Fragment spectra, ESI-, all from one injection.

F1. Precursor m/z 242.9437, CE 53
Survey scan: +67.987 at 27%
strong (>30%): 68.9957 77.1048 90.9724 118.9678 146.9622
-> Likely inorganic or metal-containing ion. (p = 0.65). Retention time: 20.7 min.

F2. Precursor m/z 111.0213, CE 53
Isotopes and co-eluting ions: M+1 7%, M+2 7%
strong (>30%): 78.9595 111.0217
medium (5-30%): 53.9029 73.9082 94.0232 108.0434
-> Likely inorganic or metal-containing ion. (p = 0.65). Retention time: 17.0 min.

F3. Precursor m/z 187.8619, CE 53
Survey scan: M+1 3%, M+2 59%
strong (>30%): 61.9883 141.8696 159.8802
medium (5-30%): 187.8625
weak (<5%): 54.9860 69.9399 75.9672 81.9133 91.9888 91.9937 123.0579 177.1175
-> Likely inorganic or metal-containing ion. (p = 0.80). Retention time: 20.6 min.

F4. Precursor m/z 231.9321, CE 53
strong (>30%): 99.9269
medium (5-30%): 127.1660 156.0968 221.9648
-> Likely inorganic or metal-containing ion. (p = 0.65). Retention time: 16.5 min.

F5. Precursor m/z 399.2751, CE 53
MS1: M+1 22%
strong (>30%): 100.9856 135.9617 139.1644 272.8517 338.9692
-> Ion formula probably C22H39O6-. Much of the strong signal is not assigned to this ion. Retention time: 16.2 min.

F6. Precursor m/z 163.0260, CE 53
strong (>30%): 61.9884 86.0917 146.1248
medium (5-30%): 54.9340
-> Ion formula probably C6H3N4O2-. The spectrum may be mixed. Retention time: 19.6 min.

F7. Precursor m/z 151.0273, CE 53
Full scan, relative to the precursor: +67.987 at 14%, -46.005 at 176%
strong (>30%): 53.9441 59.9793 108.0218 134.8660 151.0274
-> Likely inorganic or metal-containing ion. (p = 0.65). Retention time: 15.8 min.

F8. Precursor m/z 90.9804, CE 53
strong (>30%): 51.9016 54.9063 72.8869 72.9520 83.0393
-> Likely inorganic or metal-containing ion. (p = 0.65) The spectrum may be mixed. Retention time: 18.9 min.

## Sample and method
Organism or sample type: Mus musculus
Mass spectrometer: Thermo Q Exactive Orbitrap
Treatment: vehicle (saline)
Time: 4 h after injection
Material: duodenum intestinal content
Run details: chromatography: HILIC; Merck SeQuant ZIC-HILIC (150 x 2.1 mm, 5 µm); treatment group: Vehicle; sample source: Intestinal content
Data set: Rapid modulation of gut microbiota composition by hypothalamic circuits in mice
